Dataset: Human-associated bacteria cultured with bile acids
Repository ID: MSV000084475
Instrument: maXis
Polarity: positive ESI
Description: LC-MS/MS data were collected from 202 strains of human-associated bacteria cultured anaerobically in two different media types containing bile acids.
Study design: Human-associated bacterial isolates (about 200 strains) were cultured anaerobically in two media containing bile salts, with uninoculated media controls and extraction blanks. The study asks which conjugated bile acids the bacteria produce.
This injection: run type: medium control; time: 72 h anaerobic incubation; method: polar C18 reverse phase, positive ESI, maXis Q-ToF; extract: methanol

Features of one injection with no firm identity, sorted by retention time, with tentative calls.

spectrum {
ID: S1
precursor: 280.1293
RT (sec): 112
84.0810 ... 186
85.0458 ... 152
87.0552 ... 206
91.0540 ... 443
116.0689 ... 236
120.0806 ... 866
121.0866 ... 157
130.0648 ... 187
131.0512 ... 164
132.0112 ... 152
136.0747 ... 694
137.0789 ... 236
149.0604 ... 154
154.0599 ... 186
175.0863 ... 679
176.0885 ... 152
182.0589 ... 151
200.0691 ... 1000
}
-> Best ion formula, uncertain: C13H18N3O4+. Likely class: Carboxylic acids and derivatives.
Peak formulas, by exact mass: 84.0810: C5H10N+ | 87.0552: C3H7N2O+ | 91.0540: C7H7+ | 120.0806: C8H10N+ | 130.0648: C9H8N+ | 136.0747: C8H10NO+ | 149.0604: C9H9O2+ | 175.0863: C10H11N2O+ | 182.0589: C12H8NO+ (loss of CH10N2O3)

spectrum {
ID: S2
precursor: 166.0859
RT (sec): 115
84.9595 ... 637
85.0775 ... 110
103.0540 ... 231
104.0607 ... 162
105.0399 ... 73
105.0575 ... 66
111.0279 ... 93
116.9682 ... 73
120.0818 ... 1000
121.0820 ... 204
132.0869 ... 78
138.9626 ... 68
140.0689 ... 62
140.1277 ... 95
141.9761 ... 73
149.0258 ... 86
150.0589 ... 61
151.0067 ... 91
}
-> Composition C9H12NO2+; not identified further. This scan alone may not settle the call.

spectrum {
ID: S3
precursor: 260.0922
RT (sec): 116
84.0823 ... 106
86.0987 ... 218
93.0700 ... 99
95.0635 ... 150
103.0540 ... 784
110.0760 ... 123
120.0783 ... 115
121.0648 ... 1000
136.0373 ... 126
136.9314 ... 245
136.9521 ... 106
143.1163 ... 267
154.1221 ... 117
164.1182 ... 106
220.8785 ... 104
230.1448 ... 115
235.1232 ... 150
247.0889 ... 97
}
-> Best ion formula, uncertain: C14H14NO4+. Much of the strong signal is not assigned to this ion.

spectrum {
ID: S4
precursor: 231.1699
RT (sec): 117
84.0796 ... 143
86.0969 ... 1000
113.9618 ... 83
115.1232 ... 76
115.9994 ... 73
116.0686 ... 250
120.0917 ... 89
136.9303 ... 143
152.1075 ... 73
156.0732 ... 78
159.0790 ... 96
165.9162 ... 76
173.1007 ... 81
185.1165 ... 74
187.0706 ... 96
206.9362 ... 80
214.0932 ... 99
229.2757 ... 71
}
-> Ion C11H23N2O3+, likely [M+H]+ of C11H22N2O3; structure open. Likely class: Carboxylic acids and derivatives.
Peak formulas, by exact mass: 86.0969: C5H12N+ | 115.1232: C6H15N2+ | 152.1075: C9H14NO+ (loss of C2H9NO2) | 185.1165: C10H17O3+ (loss of CH6N2)

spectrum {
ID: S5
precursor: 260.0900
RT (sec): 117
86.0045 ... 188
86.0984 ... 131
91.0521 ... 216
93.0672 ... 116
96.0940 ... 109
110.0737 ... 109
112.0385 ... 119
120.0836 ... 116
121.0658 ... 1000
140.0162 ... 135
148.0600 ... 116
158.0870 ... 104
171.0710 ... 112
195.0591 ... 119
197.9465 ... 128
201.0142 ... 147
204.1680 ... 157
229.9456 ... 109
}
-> Best ion formula, uncertain: C14H14NO4+. This scan alone may not settle the call. Much of the strong signal is not assigned to this ion.

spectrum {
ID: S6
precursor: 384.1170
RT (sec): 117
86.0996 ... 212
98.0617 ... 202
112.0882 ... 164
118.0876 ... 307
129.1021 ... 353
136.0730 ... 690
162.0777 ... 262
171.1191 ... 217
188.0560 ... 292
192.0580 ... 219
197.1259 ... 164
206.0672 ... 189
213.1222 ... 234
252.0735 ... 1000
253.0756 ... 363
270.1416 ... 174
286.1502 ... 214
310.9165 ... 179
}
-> Composition C14H18N5O8+; not identified further. This scan alone may not settle the call.

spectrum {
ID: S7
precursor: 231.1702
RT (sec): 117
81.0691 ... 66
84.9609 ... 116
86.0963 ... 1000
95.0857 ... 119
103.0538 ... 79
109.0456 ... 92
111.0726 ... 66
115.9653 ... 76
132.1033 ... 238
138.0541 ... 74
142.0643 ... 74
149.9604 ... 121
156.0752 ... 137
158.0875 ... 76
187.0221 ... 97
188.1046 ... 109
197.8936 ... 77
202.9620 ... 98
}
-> Ion C11H23N2O3+, likely [M+H]+ of C11H22N2O3; structure open. Likely class: Carboxylic acids and derivatives.
Candidates for C11H22N2O3 [M+H]+, with the chance of each: 21% 2-(butylcarbamoylamino)-4-methylpentanoic acid, CCCCNC(=O)NC(CC(C)C)C(=O)O | 79% other
Peak formulas, by exact mass: 81.0691: C6H9+ | 86.0963: C5H12N+ | 95.0857: C7H11+ | 103.0538: C8H7+

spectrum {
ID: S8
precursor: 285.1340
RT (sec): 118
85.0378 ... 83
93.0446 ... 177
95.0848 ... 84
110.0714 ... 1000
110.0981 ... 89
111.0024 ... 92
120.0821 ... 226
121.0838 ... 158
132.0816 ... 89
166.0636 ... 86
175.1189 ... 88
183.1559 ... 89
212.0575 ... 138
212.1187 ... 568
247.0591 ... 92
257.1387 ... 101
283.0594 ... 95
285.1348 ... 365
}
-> Ion C15H17N4O2+, likely [M+H]+ of C15H16N4O2; structure open. This scan alone may not settle the call.
Candidates for C15H16N4O2 [M+H]+, with the chance of each: 25% CYCLO(-HIS-PHE), O=C1NC(Cc2cnc[nH]2)C(=O)NC1Cc1ccccc1 | 75% other
Peak formulas, by exact mass: 93.0446: C5H5N2+ | 95.0848: C7H11+ | 110.0714: C5H8N3+ | 132.0816: C9H10N+ | 212.0575: C12H8N2O2+• | 212.1187: C13H14N3+ (loss of C2H3NO2) | 257.1387: C14H17N4O+ (loss of CO) | 285.1348: precursor

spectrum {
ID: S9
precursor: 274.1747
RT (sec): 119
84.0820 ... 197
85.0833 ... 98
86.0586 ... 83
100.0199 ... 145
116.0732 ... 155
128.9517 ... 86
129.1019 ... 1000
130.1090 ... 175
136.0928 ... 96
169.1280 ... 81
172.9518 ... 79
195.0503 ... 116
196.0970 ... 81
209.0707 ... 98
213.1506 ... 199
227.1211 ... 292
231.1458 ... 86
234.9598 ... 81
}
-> Best ion formula, uncertain: C12H24N3O4+. This scan alone may not settle the call.
Candidates for C12H23N3O4 [M+H]+, with the chance of each: 15% Gly-Val-Val, CC(C)C(NC(=O)C(NC(=O)CN)C(C)C)C(=O)O | 85% other
Peak formulas, by exact mass: 129.1019: C6H13N2O+ | 196.0970: C10H14NO3+ (loss of C2H10N2O)

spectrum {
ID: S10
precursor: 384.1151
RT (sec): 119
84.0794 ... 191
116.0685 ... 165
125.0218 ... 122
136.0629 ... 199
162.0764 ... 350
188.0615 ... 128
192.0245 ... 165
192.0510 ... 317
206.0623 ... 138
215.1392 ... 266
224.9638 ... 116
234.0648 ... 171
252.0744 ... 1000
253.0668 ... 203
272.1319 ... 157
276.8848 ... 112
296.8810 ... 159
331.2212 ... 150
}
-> [M+H]+ of C14H17N5O8; best candidate, uncertain: S-N6-succinyladenosine, O=C(O)CC(Nc1ncnc2c1ncn2C1OC(CO)C(O)C1O)C(=O)O.
Candidates for C14H17N5O8 [M+H]+, with the chance of each: 53% S-N6-succinyladenosine, O=C(O)CC(Nc1ncnc2c1ncn2C1OC(CO)C(O)C1O)C(=O)O | 47% other
Peak formulas, by exact mass: 125.0218: C4H3N3O2+• | 136.0629: C7H8N2O+• | 192.0245: C4H6N3O6+ | 252.0744: C11H12N2O5+• | 253.0668: C7H13N2O8+

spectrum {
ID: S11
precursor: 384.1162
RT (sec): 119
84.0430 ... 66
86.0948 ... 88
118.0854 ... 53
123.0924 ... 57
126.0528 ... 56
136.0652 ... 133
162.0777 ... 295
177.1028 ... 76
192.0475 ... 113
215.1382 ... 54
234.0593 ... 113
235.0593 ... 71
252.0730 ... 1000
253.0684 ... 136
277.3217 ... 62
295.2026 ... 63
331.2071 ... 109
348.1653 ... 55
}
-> [M+H]+ of C14H17N5O8; a weak lead is S-N6-succinyladenosine, O=C(O)CC(Nc1ncnc2c1ncn2C1OC(CO)C(O)C1O)C(=O)O or something close to it.
Candidates for C14H17N5O8 [M+H]+, with the chance of each: 47% S-N6-succinyladenosine, O=C(O)CC(Nc1ncnc2c1ncn2C1OC(CO)C(O)C1O)C(=O)O | 53% other
Peak formulas, by exact mass: 118.0854: C5H12NO2+ | 123.0924: C7H11N2+ | 162.0777: C7H8N5+ | 177.1028: C10H13N2O+ | 234.0593: C6H10N4O6+• | 252.0730: C9H10N5O4+ | 253.0684: C10H11N3O5+•

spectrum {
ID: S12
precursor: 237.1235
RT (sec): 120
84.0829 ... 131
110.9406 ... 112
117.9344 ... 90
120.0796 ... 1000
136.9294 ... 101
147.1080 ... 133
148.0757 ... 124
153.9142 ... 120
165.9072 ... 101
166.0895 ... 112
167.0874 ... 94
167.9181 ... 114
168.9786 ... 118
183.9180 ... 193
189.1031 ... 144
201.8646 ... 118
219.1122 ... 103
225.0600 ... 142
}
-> Best ion formula, uncertain: C12H17N2O3+. Much of the strong signal is not assigned to this ion.

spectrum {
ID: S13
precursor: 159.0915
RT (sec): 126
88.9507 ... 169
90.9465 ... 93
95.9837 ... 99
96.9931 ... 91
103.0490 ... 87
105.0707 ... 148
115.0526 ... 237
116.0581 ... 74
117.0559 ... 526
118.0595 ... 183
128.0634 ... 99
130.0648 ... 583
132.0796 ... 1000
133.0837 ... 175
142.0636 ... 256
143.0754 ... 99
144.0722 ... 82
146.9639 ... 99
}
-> Composition C10H11N2+; not identified further. This scan alone may not settle the call.

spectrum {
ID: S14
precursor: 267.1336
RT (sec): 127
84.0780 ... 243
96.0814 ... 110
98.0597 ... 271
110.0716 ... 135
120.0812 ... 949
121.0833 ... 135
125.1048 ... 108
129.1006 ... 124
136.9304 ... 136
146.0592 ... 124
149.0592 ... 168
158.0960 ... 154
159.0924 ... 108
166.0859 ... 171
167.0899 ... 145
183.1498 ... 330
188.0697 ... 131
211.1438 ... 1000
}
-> Ion C13H19N2O4+, likely [M+H]+ of C13H18N2O4; structure open. Likely class: Carboxylic acids and derivatives. This scan alone may not settle the call.
Peak formulas, by exact mass: 96.0814: C6H10N+ | 98.0597: C5H8NO+ | 120.0812: C8H10N+ | 146.0592: C9H8NO+ | 149.0592: C9H9O2+ | 158.0960: C11H12N+ | 159.0924: C10H11N2+ | 166.0859: C9H12NO2+ | 183.1498: C10H19N2O+ (loss of C3O3) | 188.0697: C11H10NO2+ (loss of C2H9NO2) | 211.1438: C11H19N2O2+ (loss of C2O2)

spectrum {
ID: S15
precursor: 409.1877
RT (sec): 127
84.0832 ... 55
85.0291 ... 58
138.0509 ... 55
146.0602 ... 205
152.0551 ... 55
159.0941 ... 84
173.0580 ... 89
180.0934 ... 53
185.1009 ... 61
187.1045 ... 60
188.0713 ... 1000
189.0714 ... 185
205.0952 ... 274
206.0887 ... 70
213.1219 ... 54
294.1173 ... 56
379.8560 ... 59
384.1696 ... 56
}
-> Ion C22H25N4O4+, likely [M+H]+ of C22H24N4O4; structure open.
Peak formulas, by exact mass: 85.0291: C4H5O2+ | 146.0602: C9H8NO+ | 188.0713: C11H10NO2+

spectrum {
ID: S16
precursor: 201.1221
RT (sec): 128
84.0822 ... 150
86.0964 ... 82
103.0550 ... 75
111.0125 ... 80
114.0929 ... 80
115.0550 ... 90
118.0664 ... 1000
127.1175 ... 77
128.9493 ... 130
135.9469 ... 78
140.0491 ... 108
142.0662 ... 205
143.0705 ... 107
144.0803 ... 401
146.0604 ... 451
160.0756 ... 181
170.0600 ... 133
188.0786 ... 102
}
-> Best ion formula, uncertain: C9H17N2O3+. This scan alone may not settle the call. Much of the strong signal is not assigned to this ion.

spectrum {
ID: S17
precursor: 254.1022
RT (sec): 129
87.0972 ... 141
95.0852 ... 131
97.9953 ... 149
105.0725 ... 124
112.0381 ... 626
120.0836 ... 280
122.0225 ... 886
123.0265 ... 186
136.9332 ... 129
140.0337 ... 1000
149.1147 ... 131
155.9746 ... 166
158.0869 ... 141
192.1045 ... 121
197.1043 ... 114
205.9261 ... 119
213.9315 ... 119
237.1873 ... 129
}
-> Best ion formula, uncertain: C12H16NO5+.

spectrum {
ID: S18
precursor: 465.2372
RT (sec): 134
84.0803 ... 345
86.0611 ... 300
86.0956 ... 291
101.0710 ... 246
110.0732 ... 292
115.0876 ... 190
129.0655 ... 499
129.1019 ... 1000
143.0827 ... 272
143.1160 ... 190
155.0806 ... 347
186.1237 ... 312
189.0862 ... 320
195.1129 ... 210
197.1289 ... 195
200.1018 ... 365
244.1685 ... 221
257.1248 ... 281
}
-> Small ions: 129.0655 C5H9N2O2+, 101.0710 C4H9N2O+, 86.0956 C5H12N+, 84.0803 C5H10N+. No formula scored well. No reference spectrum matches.

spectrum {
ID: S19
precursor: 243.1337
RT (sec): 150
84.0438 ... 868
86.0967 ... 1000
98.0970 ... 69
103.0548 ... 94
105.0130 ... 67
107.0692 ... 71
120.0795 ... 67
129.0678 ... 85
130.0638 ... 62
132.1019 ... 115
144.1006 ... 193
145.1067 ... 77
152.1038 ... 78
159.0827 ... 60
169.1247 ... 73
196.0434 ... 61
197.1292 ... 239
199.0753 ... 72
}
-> Ion C11H19N2O4+, likely [M+H]+ of C11H18N2O4; structure open. Likely class: Carboxylic acids and derivatives. This scan alone may not settle the call.
Candidates for C11H18N2O4 [M+H]+, with the chance of each: 8% Pyroglutamylleucine, CC(C)CC(NC(=O)C1CCC(=O)N1)C(=O)O | 3% PyroglutamylIsoleucine, CCC(C)C(NC(=O)C1CCC(=O)N1)C(=O)O | 89% other
Peak formulas, by exact mass: 84.0438: C4H6NO+ | 86.0967: C5H12N+ | 98.0970: C6H12N+ | 103.0548: C8H7+ | 107.0692: C4H11O3+ | 132.1019: C6H14NO2+ | 197.1292: C10H17N2O2+ (loss of CH2O2)

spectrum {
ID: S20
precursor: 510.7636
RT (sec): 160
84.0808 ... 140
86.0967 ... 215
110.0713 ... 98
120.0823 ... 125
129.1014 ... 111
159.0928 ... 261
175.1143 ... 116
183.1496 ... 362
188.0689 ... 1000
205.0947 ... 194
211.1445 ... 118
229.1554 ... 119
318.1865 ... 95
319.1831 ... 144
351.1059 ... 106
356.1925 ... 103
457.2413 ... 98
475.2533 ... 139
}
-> Small ions: 110.0713 C5H8N3+, 86.0967 C5H12N+, 84.0808 C5H10N+. No formula scored well. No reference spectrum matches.

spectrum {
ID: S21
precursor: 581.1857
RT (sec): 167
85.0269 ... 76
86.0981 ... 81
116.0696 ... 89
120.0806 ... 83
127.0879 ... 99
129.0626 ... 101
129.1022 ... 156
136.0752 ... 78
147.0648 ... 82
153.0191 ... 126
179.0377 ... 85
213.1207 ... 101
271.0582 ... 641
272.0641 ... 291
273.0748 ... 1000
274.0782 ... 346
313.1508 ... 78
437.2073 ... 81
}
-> Small ions: 129.1022 C6H13N2O+, 120.0806 C8H10N+. No formula scored well. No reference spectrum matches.

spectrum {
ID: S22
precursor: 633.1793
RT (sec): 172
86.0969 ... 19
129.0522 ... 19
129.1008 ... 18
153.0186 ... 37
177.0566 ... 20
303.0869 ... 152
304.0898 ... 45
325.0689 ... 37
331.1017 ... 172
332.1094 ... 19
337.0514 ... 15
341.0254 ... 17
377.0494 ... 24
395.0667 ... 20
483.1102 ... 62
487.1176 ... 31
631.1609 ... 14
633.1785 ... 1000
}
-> Small ions: 86.0969 C5H12N+. Ranked ion formulas (unconfirmed): C29H28F3N4O9+ (96% of fragment height). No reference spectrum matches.

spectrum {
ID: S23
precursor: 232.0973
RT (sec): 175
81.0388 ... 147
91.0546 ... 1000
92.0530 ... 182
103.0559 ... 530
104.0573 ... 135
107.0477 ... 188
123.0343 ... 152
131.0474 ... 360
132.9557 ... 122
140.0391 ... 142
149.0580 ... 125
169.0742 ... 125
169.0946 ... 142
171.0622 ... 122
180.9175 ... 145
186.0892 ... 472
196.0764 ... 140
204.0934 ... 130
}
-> Best ion formula, uncertain: C13H14NO3+.

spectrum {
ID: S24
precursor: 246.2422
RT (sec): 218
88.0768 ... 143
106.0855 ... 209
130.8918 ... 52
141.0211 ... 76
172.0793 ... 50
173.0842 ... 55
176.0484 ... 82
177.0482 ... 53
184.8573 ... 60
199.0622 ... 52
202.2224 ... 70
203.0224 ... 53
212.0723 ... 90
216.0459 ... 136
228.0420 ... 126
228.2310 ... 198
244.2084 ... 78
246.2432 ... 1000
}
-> Best ion formula, uncertain: C14H32NO2+.

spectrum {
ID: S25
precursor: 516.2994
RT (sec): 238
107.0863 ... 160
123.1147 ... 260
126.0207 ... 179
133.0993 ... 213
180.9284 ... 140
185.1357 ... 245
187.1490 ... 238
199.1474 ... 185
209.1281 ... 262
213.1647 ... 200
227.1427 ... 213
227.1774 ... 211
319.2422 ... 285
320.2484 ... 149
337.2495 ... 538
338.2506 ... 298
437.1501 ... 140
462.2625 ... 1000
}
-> Likely Taurocholic acid, CC(CCC(=O)NCCS(=O)(=O)O)C1CCC2C3C(O)CC4CC(O)CCC4(C)C3CC(O)C12C or a close isomer (C26H45NO7S, [M+H]+).
